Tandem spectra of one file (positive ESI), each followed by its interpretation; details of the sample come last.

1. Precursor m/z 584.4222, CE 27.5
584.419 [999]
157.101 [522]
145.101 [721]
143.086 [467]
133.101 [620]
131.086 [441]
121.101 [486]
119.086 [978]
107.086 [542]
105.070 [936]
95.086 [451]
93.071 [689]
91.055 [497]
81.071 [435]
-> Small ions: 157.101 C12H13+, 145.101 C11H13+, 143.086 C11H11+, 133.101 C10H13+, 131.086 C10H11+, 121.101 C9H13+, 119.086 C9H11+, 107.086 C8H11+, 105.070 C8H9+, 95.086 C7H11+, 93.071 C7H9+, 91.055 C7H7+, 81.071 C6H9+. Possible markers: 91.055 (benzyl or tropylium).

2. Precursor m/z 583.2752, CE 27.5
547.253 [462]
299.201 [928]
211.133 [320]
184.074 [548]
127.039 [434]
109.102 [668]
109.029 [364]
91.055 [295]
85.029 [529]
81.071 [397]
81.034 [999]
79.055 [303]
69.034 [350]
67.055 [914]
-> Small ions: 127.039 C6H7O3+, 109.102 C8H13+, 109.029 C6H5O2+, 91.055 C7H7+, 85.029 C4H5O2+, 81.071 C6H9+, 81.034 C5H5O+, 79.055 C6H7+. Possible markers: 91.055 (benzyl or tropylium).

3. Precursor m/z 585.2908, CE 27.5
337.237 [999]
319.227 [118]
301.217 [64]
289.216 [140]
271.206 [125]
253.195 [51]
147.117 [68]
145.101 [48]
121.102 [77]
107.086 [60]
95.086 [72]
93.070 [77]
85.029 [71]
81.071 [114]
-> C29H45O12+; most likely C29H44O12 as [M+H]+. No structure assigned.

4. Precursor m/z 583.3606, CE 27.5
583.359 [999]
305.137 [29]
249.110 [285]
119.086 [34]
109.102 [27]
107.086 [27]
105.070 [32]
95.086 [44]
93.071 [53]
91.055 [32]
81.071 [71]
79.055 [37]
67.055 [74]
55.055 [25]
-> C33H52NaO7+; most likely C33H52O7 as [M+Na]+. No structure assigned.
Peak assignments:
- 583.359: precursor
- 305.137: C15H22NaO5+
- 249.110: C12H18NaO4+
- 119.086: C9H11+
- 109.102: C8H13+
- 107.086: C8H11+
- 105.070: C8H9+
- 95.086: C7H11+
- 93.071: C7H9+
- 91.055: C7H7+
- 81.071: C6H9+
- 79.055: C6H7+
- 67.055: C5H7+
- 55.055: C4H7+

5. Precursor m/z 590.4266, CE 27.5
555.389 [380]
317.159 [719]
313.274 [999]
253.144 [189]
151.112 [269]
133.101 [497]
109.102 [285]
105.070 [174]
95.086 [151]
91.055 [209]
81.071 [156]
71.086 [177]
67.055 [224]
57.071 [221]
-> Small ions: 151.112 C10H15O+, 133.101 C10H13+, 109.102 C8H13+, 105.070 C8H9+, 95.086 C7H11+, 91.055 C7H7+, 81.071 C6H9+. Possible markers: 91.055 (benzyl or tropylium).

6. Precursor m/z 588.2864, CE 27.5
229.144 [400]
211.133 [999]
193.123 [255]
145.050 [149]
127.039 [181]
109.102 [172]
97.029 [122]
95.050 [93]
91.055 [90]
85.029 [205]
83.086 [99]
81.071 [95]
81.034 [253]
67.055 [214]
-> Candidate ion formulas, none certain: C24H46NO15+ (score 0.70, explains 87%). The first would be C24H42O15 as [M+NH4]+. Assuming C24H46NO15+: assigned ions: 229.144 C12H21O4+, 211.133 C12H19O3+, 193.123 C12H17O2+, 145.050 C6H9O4+, 127.039 C6H7O3+, 109.102 C8H13+, 97.029 C5H5O2+, 95.050 C6H7O+, 91.055 C7H7+, 85.029 C4H5O2+, 83.086 C6H11+, 81.071 C6H9+, 81.034 C5H5O+, 67.055 C5H7+.

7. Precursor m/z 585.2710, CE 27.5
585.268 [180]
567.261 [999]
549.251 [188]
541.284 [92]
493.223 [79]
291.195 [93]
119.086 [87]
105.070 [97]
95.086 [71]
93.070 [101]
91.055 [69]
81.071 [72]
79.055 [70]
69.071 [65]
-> C33H37N4O6+; most likely C33H36N4O6 as [M+H]+. No structure assigned.
Peak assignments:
- 585.268: precursor
- 567.261: C33H35N4O5+
- 549.251: C33H33N4O4+
- 541.284: C32H37N4O4+
- 119.086: C9H11+
- 105.070: C8H9+
- 95.086: C7H11+
- 93.070: C7H9+
- 91.055: C7H7+
- 81.071: C6H9+
- 79.055: C6H7+
- 69.071: C5H9+

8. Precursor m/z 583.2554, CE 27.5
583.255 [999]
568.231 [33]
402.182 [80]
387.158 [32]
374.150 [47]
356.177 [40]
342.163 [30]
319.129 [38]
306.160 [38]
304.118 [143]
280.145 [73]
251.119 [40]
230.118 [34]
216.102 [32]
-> Best ion formula, uncertain: C33H35N4O6+.
Ranked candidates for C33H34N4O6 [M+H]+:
- 0.14 C=CC1=C(C)C(C=c2[nH]c(=Cc3[nH]c(C=C4NC(=O)C(C)=C4CCC(=O)O)c(CCC(=O)O)c3C)c(C)c2C=C)=NC1=O
- 0.08 C=CC1=C(C)C(=O)NC1=CC1=NC2=Cc3c(C)c(CCC(=O)O)c(C=C4NC(=O)C(C)=C4CCC(=O)O)n3CCC2=C1C
- 0.05 C=Cc1c(C=c2[nH]c(=CC3=NC(=O)C(CCC(=O)O)=C3C)c(C=C)c2C)[nH]c(C=C2N=C(O)C(CCC(=O)O)=C2C)c1C
- 0.73 something else
Peak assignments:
- 583.255: precursor
- 402.182: C24H24N3O3+
- 387.158: C20H23N2O6+
- 356.177: C23H22N3O+
- 342.163: C24H22O2+•
- 304.118: C14H16N4O4+•
- 280.145: C17H18N3O+
- 251.119: C16H15N2O+
- 230.118: C14H16NO2+
- 216.102: C13H14NO2+

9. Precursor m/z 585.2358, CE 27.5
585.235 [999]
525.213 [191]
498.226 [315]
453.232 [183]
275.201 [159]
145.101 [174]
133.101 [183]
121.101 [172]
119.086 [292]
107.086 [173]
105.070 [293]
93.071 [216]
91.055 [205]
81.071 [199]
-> Small ions: 145.101 C11H13+, 133.101 C10H13+, 121.101 C9H13+, 119.086 C9H11+, 107.086 C8H11+, 105.070 C8H9+, 93.071 C7H9+, 91.055 C7H7+, 81.071 C6H9+. Possible markers: 91.055 (benzyl or tropylium). Candidate ion formulas, none certain: C28H41O11S+ (score 0.15, explains 90%).

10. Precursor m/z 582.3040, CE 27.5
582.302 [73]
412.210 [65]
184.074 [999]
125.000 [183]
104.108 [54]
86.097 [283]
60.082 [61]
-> Candidate ion formulas, none certain: C31H45NNaO8+ (score 0.56, explains 81%). The first would be C31H45NO8 as [M+Na]+. Assuming C31H45NNaO8+: fragments: 412.210 C22H31NNaO5+, 184.074 C10H11NNaO+, 104.108 C5H14NO+, 86.097 C5H12N+, 60.082 C3H10N+.

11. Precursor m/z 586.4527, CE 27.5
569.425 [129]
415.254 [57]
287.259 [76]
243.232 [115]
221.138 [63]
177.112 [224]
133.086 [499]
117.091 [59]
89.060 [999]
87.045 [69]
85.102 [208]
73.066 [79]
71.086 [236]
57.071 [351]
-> [M+NH4]+ of C29H60O10; a weak lead is CCCCCCCCCCCOCCOCCOCCOCCOCCOCCOCCOCCOCCO or something close to it.
Ranked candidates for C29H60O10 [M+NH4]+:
- 0.62 CCCCCCCCCCCOCCOCCOCCOCCOCCOCCOCCOCCOCCO
- 0.38 something else
Peak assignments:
- 415.254: C18H39O10+
- 287.259: C17H35O3+
- 177.112: C8H17O4+
- 133.086: C6H13O3+
- 117.091: C6H13O2+
- 89.060: C4H9O2+
- 87.045: C4H7O2+
- 85.102: C6H13+
- 73.066: C4H9O+
- 71.086: C5H11+
- 57.071: C4H9+

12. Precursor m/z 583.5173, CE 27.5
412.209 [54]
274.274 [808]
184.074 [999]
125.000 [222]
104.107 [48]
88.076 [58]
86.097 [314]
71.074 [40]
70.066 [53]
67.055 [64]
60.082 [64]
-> Small ions: 88.076 C4H10NO+, 86.097 C5H12N+, 70.066 C4H8N+, 60.082 C3H10N+.

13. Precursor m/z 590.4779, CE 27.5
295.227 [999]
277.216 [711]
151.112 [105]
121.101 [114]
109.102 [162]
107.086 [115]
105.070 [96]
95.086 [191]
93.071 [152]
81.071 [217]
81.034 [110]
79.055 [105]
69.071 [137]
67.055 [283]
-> Small ions: 121.101 C9H13+, 109.102 C8H13+, 107.086 C8H11+, 105.070 C8H9+, 95.086 C7H11+, 93.071 C7H9+, 81.071 C6H9+, 81.034 C5H5O+, 79.055 C6H7+.

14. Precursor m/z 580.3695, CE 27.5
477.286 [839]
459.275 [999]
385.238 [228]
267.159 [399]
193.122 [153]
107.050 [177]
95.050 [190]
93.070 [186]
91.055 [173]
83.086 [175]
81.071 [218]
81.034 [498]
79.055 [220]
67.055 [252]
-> Small ions: 107.050 C7H7O+, 95.050 C6H7O+, 93.070 C7H9+, 91.055 C7H7+, 83.086 C6H11+, 81.071 C6H9+, 81.034 C5H5O+, 79.055 C6H7+. Possible markers: 91.055 (benzyl or tropylium).

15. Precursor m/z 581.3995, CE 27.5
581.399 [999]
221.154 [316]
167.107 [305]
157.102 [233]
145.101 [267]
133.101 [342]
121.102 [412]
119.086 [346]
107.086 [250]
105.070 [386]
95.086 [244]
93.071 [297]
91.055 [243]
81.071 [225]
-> C40H53O3+; most likely C40H52O3 as [M+H]+. No structure assigned.
Peak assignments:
- 581.399: precursor
- 221.154: C14H21O2+
- 167.107: C10H15O2+
- 157.102: C12H13+
- 145.101: C11H13+
- 133.101: C10H13+
- 121.102: C9H13+
- 119.086: C9H11+
- 107.086: C8H11+
- 105.070: C8H9+
- 95.086: C7H11+
- 93.071: C7H9+
- 91.055: C7H7+
- 81.071: C6H9+

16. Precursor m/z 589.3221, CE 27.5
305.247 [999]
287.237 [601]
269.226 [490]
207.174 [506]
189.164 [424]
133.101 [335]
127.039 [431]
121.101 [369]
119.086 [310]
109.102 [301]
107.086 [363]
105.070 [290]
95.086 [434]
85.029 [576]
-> Ion formula C29H49O12+; adduct and structure open. Likely class: Prenol lipids.
Peak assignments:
- 207.174: C14H23O+
- 189.164: C14H21+
- 133.101: C10H13+
- 127.039: C6H7O3+
- 121.101: C9H13+
- 119.086: C9H11+
- 109.102: C8H13+
- 107.086: C8H11+
- 105.070: C8H9+
- 95.086: C7H11+
- 85.029: C4H5O2+

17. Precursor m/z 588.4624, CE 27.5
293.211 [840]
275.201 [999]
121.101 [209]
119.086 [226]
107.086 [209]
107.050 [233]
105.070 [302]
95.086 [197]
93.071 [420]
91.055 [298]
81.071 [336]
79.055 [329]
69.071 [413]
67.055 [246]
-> Best ion formula, uncertain: C36H62NO5+.
Peak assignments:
- 293.211: C18H29O3+
- 275.201: C18H27O2+
- 121.101: C9H13+
- 119.086: C9H11+
- 107.086: C8H11+
- 107.050: C7H7O+
- 105.070: C8H9+
- 95.086: C7H11+
- 93.071: C7H9+
- 91.055: C7H7+
- 81.071: C6H9+
- 79.055: C6H7+
- 69.071: C5H9+
- 67.055: C5H7+

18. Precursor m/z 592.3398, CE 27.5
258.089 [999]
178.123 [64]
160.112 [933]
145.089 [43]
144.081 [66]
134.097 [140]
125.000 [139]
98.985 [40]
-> Candidate ion formulas, none certain: C32H51NO7P+ (score 0.89, explains 97%). The first would be C32H50NO7P as [M+H]+. Assuming C32H51NO7P+: peaks explained: 258.089 C11H17NO4P+, 178.123 C11H16NO+, 160.112 C11H14N+, 144.081 C10H10N+, 134.097 C9H12N+, 125.000 C2H6O4P+, 98.985 H4O4P+.

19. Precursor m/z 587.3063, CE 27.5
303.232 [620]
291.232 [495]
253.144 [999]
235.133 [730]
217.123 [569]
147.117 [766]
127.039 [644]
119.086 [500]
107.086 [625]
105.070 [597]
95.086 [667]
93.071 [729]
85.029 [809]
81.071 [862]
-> Best ion formula, uncertain: C29H47O12+.
Peak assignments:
- 303.232: C20H31O2+
- 291.232: C19H31O2+
- 253.144: C14H21O4+
- 235.133: C14H19O3+
- 217.123: C14H17O2+
- 147.117: C11H15+
- 127.039: C6H7O3+
- 119.086: C9H11+
- 107.086: C8H11+
- 105.070: C8H9+
- 95.086: C7H11+
- 93.071: C7H9+
- 85.029: C4H5O2+
- 81.071: C6H9+

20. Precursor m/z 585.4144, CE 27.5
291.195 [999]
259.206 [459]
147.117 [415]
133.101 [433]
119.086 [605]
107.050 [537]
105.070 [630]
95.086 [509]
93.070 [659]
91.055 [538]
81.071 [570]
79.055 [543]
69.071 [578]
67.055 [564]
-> Ion formula C36H57O6+; adduct and structure open.
Peak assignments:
- 259.206: C18H27O+
- 147.117: C11H15+
- 133.101: C10H13+
- 119.086: C9H11+
- 107.050: C7H7O+
- 105.070: C8H9+
- 95.086: C7H11+
- 93.070: C7H9+
- 91.055: C7H7+
- 81.071: C6H9+
- 79.055: C6H7+
- 69.071: C5H9+
- 67.055: C5H7+

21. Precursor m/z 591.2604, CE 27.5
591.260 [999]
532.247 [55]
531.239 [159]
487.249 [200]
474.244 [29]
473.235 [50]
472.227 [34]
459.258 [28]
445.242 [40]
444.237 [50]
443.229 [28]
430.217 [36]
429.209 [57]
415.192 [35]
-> Best ion formula, uncertain: C35H35N4O5+.
Ranked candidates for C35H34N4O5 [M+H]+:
- 0.07 C=CC1=C(C)C2=NC1=CC1=NC(=Cc3[nH]c(c(=C(O)CC(=O)OC)c3C)=CC3=NC(=C2)C(C)=C3CCC(=O)O)C(C=C)=C1C
- 0.05 C=Cc1c(C)c2cc3nc(c4c5nc(cc6[nH]c(cc1[nH]2)c(C)c6CC)C(C)=C5C(=O)OC(=O)C4)C1(CC1CC(=O)O)C3C
- 0.88 something else
Peak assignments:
- 591.260: precursor
- 532.247: C33H32N4O3+•
- 531.239: C33H31N4O3+
- 474.244: C33H32NO2+
- 459.258: C33H33NO+•
- 430.217: C31H28NO+
- 429.209: C29H25N4+

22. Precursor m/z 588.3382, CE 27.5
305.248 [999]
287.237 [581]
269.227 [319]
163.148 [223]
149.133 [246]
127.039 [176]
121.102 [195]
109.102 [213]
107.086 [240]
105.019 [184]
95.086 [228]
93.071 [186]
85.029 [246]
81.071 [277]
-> [M+NH4]+ of C29H46O11; a weak lead is C=C1C(OC2OC(CO)C(O)C(O)C2O)CC2C(C)(C)C(O)CCC2(C)C1CCC(C)=CCOC(=O)CC(=O)O or something close to it.
Ranked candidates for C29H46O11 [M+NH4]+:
- 0.14 C=C1C(OC2OC(CO)C(O)C(O)C2O)CC2C(C)(C)C(O)CCC2(C)C1CCC(C)=CCOC(=O)CC(=O)O
- 0.04 C=C1C(OC2OC(COC(=O)CC(=O)O)C(O)C(O)C2O)CC2C(C)(C)C(O)CCC2(C)C1CCC(C)=CCO
- 0.82 something else
Peak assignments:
- 305.248: C20H33O2+
- 269.227: C20H29+
- 163.148: C12H19+
- 149.133: C11H17+
- 127.039: C6H7O3+
- 121.102: C9H13+
- 109.102: C8H13+
- 107.086: C8H11+
- 105.019: C3H5O4+
- 95.086: C7H11+
- 93.071: C7H9+
- 85.029: C4H5O2+
- 81.071: C6H9+

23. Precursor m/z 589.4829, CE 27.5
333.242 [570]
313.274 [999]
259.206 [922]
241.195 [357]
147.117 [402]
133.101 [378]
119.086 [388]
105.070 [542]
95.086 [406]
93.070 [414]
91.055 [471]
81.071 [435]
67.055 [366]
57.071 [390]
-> Ion formula C37H65O5+; adduct and structure open. Likely class: Glycerolipids.
Peak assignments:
- 259.206: C18H27O+
- 241.195: C18H25+
- 147.117: C11H15+
- 133.101: C10H13+
- 119.086: C9H11+
- 105.070: C8H9+
- 95.086: C7H11+
- 93.070: C7H9+
- 91.055: C7H7+
- 81.071: C6H9+
- 67.055: C5H7+
- 57.071: C4H9+

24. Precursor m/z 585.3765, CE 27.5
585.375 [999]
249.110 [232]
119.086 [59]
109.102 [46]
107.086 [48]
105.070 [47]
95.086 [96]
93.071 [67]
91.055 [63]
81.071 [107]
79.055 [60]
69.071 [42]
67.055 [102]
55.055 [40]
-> C33H54NaO7+; most likely C33H54O7 as [M+Na]+. No structure assigned.
Peak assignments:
- 585.375: precursor
- 249.110: C12H18NaO4+
- 119.086: C9H11+
- 109.102: C8H13+
- 107.086: C8H11+
- 105.070: C8H9+
- 95.086: C7H11+
- 93.071: C7H9+
- 91.055: C7H7+
- 81.071: C6H9+
- 79.055: C6H7+
- 69.071: C5H9+
- 67.055: C5H7+
- 55.055: C4H7+

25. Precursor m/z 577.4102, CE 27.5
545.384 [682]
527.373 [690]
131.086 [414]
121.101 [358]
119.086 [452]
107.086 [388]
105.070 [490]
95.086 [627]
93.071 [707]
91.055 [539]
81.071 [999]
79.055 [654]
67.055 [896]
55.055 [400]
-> C34H57O7+; most likely C34H56O7 as [M+H]+. No structure assigned.
Peak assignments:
- 545.384: C33H53O6+
- 131.086: C10H11+
- 121.101: C9H13+
- 119.086: C9H11+
- 107.086: C8H11+
- 105.070: C8H9+
- 95.086: C7H11+
- 93.071: C7H9+
- 91.055: C7H7+
- 81.071: C6H9+
- 79.055: C6H7+
- 67.055: C5H7+
- 55.055: C4H7+

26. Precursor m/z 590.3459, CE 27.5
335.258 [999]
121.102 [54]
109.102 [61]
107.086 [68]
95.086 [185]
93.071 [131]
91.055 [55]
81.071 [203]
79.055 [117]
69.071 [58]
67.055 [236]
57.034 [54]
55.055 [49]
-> Small ions: 121.102 C9H13+, 109.102 C8H13+, 107.086 C8H11+, 95.086 C7H11+, 93.071 C7H9+, 91.055 C7H7+, 81.071 C6H9+, 79.055 C6H7+. Candidate ion formulas, none certain: C29H53NO9P+ (score 0.27, explains 80%).

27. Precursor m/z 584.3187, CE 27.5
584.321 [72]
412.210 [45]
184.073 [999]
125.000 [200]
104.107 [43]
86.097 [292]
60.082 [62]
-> Small ions: 86.097 C5H12N+. Candidate ion formulas, none certain: C31H47NNaO8+ (score 0.31, explains 75%).

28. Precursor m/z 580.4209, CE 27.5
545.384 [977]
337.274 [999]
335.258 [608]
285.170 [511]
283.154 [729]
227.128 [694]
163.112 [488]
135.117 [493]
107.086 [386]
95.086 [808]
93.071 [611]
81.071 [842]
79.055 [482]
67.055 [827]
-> Best ion formula, uncertain: C33H58NO7+.
Peak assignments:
- 545.384: C33H53O6+
- 337.274: C21H37O3+
- 335.258: C21H35O3+
- 285.170: C15H25O5+
- 283.154: C15H23O5+
- 227.128: C12H19O4+
- 163.112: C11H15O+
- 135.117: C10H15+
- 107.086: C8H11+
- 95.086: C7H11+
- 93.071: C7H9+
- 81.071: C6H9+
- 79.055: C6H7+
- 67.055: C5H7+

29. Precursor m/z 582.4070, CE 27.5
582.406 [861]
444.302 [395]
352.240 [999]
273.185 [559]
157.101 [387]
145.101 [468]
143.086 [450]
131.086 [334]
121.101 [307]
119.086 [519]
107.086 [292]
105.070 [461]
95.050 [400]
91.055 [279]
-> Small ions: 157.101 C12H13+, 145.101 C11H13+, 143.086 C11H11+, 131.086 C10H11+, 121.101 C9H13+, 119.086 C9H11+, 107.086 C8H11+, 105.070 C8H9+, 95.050 C6H7O+, 91.055 C7H7+. Possible markers: 91.055 (benzyl or tropylium). Candidate ion formulas, none certain: C36H57NO3P+ (score 0.11, explains 95%).

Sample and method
Source given for the study: Canna indica
Acquired on: Q Exactive
Dataset: Reference metabolome of Canna indica, several tissues, redundant spectra removed
